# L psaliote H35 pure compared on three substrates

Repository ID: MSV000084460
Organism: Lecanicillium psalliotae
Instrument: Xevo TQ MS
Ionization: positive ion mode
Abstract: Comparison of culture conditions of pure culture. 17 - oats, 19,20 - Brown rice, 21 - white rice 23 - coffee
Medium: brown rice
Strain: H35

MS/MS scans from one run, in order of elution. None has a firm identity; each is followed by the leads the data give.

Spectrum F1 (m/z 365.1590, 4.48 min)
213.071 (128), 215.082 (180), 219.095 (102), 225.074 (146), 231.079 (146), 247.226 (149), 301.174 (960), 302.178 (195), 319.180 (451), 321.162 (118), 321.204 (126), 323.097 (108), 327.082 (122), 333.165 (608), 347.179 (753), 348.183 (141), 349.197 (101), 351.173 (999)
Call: Tentative composition C19H25O7+. This spectrum alone may not be enough to confirm it.

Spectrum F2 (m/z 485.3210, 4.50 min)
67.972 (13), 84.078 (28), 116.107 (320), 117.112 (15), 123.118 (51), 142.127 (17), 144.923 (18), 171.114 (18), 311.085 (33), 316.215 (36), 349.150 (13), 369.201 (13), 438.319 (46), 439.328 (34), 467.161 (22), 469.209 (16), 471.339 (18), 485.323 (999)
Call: Fragments with one fitting formula: 123.118 C9H15+, 116.107 C6H14NO+. Formula: undetermined. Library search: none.

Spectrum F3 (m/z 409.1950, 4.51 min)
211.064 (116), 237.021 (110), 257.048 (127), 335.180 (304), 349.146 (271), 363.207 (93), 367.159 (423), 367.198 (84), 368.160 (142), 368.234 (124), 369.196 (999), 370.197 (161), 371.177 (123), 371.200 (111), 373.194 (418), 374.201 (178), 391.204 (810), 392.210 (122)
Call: Likely calcium adduct ion: CaC18H33N4O2S+.

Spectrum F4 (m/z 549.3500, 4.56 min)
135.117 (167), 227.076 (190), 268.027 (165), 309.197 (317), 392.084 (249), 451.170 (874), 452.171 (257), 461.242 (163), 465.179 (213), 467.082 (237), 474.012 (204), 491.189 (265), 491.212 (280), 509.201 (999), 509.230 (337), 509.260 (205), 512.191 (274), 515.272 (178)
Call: Fragments with one fitting formula: 135.117 C10H15+. Formula: undetermined. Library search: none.

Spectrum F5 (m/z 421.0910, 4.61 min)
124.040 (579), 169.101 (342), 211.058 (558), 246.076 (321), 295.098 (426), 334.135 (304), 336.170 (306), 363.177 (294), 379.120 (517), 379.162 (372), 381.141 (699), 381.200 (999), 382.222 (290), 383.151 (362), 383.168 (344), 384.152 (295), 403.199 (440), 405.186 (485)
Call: Fragments with one fitting formula: 169.101 C13H13+, 124.040 C6H6NO2+. Formula: undetermined. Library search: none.

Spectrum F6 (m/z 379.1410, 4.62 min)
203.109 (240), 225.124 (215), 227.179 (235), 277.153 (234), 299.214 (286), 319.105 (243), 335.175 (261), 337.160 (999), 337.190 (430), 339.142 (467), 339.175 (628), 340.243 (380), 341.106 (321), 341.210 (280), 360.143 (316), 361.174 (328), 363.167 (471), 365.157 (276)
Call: Losses from the precursor: C6H8O6 to 203.109. Formula: undetermined. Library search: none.

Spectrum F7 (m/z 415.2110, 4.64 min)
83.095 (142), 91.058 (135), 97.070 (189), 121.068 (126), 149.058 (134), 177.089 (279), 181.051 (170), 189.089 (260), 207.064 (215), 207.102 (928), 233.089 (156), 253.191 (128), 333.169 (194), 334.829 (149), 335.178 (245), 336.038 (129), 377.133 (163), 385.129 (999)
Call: Tentative composition C24H31O6+. A better scan would help confirm this. Some main peaks are unassigned, so the spectrum may be mixed.

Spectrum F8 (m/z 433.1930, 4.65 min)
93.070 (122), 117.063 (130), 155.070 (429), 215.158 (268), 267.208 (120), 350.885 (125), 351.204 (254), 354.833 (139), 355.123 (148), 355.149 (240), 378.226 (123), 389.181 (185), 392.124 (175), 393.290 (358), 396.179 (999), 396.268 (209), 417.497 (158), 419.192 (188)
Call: Fragments with one fitting formula: 93.070 C7H9+. Formula: undetermined. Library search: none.

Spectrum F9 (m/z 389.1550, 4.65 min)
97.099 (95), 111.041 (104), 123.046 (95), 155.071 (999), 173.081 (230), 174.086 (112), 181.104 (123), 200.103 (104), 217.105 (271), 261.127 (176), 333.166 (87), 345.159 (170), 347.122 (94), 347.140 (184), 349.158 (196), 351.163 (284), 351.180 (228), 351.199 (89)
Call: Fragments with one fitting formula: 155.071 C8H11O3+. Formula: undetermined. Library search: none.

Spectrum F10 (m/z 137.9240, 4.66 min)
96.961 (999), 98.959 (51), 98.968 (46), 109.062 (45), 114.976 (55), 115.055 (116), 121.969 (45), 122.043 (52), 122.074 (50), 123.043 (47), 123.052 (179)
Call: Reads as inorganic or metal-containing ion. A better scan would help confirm this.

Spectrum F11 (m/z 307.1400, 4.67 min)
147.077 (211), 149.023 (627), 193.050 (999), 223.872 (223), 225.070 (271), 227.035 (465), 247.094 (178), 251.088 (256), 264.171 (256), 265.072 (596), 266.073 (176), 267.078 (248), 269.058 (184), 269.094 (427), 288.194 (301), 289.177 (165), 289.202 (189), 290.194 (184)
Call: Fragments with one fitting formula: 147.077 C5H11N2O3+. Formula: undetermined. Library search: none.

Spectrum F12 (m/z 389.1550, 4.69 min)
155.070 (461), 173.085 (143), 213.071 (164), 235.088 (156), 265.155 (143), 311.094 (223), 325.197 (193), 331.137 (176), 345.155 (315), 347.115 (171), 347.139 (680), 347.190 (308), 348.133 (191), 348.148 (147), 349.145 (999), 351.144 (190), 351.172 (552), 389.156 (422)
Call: Fragments with one fitting formula: 155.070 C8H11O3+. Formula: undetermined. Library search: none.

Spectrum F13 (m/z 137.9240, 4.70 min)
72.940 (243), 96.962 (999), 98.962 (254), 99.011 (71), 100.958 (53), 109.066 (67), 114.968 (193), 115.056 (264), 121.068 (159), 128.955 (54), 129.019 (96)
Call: Reads as inorganic or metal-containing ion.

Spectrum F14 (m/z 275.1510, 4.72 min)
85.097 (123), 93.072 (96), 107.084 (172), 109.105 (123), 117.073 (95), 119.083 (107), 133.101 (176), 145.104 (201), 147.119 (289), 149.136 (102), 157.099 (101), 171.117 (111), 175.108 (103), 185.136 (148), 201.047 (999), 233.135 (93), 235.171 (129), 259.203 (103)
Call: Fragments with one fitting formula: 171.117 C13H15+. Formula: undetermined. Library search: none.

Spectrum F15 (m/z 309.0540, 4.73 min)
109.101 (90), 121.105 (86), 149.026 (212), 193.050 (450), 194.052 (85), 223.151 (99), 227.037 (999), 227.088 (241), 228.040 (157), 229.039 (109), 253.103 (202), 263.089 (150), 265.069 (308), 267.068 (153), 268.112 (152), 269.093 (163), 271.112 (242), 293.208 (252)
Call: Formula: undetermined. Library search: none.

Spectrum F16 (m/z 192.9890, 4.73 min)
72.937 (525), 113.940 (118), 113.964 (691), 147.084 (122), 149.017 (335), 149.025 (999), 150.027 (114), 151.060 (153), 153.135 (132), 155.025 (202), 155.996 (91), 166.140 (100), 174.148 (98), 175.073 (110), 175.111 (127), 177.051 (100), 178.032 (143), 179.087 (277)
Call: Formula: undetermined. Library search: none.

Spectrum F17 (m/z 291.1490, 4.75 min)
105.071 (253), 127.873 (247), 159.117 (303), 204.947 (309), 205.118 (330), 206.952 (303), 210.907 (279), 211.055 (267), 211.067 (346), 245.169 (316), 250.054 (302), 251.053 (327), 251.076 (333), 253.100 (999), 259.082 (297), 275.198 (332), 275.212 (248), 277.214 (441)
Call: Fragments with one fitting formula: 159.117 C12H15+. Formula: undetermined. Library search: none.

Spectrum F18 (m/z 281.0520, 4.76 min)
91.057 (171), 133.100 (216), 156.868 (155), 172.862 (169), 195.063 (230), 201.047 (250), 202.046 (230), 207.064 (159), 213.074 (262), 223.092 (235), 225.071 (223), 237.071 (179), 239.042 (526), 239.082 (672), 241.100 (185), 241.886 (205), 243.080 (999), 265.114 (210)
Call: Losses from the precursor: C2H2O to 239.042. Formula: undetermined. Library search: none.

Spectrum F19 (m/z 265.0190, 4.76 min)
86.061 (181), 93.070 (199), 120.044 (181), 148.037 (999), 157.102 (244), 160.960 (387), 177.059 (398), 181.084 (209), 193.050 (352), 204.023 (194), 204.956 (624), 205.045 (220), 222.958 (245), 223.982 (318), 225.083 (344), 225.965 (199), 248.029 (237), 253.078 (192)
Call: Formula: undetermined. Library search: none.

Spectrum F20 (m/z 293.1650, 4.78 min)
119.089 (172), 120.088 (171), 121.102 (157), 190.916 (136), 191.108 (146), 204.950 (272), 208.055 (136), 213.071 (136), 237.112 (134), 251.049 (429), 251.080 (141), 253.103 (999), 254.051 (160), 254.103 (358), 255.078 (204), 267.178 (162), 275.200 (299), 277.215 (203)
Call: Fragments with one fitting formula: 121.102 C9H13+. Formula: undetermined. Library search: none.

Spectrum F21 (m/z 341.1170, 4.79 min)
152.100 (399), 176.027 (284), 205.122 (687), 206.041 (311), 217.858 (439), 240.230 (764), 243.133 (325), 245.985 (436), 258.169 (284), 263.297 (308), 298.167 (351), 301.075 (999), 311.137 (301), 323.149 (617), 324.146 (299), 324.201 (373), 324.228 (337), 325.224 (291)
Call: Formula: undetermined. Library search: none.

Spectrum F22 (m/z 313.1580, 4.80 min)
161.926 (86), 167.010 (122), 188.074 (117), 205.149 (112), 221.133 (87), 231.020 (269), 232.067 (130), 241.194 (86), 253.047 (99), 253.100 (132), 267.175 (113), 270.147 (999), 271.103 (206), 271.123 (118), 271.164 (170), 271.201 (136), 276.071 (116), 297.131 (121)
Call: Formula: undetermined. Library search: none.

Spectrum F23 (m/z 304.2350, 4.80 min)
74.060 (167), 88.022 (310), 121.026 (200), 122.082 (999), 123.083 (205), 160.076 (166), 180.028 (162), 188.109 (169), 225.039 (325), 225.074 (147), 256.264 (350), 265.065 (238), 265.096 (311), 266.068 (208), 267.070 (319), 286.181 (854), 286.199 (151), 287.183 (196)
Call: Fragments with one fitting formula: 74.060 C3H8NO+. Formula: undetermined. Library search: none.

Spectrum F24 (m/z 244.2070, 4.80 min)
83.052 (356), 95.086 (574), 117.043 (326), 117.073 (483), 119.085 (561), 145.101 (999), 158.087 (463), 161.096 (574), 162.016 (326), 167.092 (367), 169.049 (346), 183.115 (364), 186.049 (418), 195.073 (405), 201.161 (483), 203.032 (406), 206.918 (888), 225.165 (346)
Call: Tentative composition C17H26N+.

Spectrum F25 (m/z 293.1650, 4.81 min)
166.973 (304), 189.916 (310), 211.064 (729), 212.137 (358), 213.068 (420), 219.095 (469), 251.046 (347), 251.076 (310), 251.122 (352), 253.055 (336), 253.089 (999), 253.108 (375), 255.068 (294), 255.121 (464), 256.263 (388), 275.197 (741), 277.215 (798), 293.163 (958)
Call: Formula: undetermined. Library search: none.
